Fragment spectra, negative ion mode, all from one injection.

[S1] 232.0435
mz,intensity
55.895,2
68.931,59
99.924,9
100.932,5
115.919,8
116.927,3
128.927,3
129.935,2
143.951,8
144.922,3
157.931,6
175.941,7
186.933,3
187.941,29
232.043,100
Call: Reads as inorganic or metal-containing ion. A better scan would help confirm this. The spectrum may be mixed. Observed at 14.9 min. CE 21.5.

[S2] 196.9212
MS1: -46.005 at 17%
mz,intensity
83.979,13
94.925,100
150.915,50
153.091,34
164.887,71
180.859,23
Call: Reads as inorganic or metal-containing ion. Observed at 14.9 min. CE 21.5.

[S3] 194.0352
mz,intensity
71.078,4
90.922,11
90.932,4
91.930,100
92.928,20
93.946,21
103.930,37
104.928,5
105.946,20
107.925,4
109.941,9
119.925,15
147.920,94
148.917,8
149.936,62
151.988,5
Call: Reads as inorganic or metal-containing ion. The spectrum may be mixed. Observed at 14.9 min. CE 21.5.

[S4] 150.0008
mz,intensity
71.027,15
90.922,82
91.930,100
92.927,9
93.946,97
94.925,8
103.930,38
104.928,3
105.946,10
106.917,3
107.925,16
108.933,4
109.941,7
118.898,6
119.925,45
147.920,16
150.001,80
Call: Reads as inorganic or metal-containing ion. The spectrum may be mixed. Observed at 14.9 min. CE 21.5.

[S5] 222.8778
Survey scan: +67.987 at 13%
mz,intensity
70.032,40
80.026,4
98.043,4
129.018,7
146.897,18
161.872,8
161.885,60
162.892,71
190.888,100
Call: Reads as inorganic or metal-containing ion. Observed at 15.0 min. CE 21.5.

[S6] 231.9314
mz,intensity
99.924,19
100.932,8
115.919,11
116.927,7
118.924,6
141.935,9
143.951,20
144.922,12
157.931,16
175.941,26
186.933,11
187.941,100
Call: Reads as inorganic or metal-containing ion. Observed at 15.0 min. CE 21.5.

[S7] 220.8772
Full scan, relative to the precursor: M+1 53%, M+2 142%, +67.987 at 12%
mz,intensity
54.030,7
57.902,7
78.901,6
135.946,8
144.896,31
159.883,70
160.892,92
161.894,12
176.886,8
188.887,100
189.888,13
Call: Reads as inorganic or metal-containing ion. Observed at 15.0 min. CE 21.5.

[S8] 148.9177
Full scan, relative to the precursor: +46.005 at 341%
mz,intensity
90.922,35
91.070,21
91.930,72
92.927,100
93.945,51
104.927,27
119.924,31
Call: Reads as inorganic or metal-containing ion. Observed at 15.0 min. CE 21.5.

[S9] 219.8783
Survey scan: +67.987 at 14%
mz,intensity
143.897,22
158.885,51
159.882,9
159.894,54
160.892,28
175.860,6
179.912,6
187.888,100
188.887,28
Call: Reads as inorganic or metal-containing ion. Observed at 15.0 min. CE 21.5.

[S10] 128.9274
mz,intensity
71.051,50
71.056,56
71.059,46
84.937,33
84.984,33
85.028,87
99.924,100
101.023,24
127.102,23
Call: Reads as inorganic or metal-containing ion. A better scan would help confirm this. The spectrum may be mixed. Observed at 15.0 min. CE 21.5.

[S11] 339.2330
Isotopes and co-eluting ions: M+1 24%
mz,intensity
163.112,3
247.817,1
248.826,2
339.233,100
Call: Ion formula C23H31O2-; adduct and structure open. Observed at 15.0 min. CE 21.5.

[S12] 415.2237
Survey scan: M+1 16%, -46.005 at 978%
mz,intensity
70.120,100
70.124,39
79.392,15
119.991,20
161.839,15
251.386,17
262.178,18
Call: Tentative composition C23H31N2O5-. A better scan would help confirm this. Some main peaks are unassigned, so the spectrum may be mixed. Observed at 15.0 min. CE 21.5.

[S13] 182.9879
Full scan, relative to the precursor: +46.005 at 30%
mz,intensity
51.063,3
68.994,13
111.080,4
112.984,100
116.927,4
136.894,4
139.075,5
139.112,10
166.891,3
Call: Reads as inorganic or metal-containing ion. Observed at 15.0 min. CE 21.5.

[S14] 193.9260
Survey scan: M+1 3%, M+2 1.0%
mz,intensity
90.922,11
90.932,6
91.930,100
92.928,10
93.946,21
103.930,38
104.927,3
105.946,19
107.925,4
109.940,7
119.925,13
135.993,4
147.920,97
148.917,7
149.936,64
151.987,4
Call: Reads as inorganic or metal-containing ion. Observed at 15.0 min. CE 21.5.

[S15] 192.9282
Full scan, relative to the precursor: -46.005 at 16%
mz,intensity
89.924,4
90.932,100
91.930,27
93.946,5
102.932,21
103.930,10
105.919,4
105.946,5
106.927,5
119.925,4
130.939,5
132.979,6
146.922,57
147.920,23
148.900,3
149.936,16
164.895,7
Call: Reads as inorganic or metal-containing ion. Observed at 15.0 min. CE 21.5.

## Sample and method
Organism: Solanum lycopersicum
Acquired on: Thermo Q Exactive Plus Orbitrap
Material: roots
Strain: Moneymaker
Extract: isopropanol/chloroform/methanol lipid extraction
Treatment: control (no waterlogging)
Method: C30 reversed phase, negative mode
Sample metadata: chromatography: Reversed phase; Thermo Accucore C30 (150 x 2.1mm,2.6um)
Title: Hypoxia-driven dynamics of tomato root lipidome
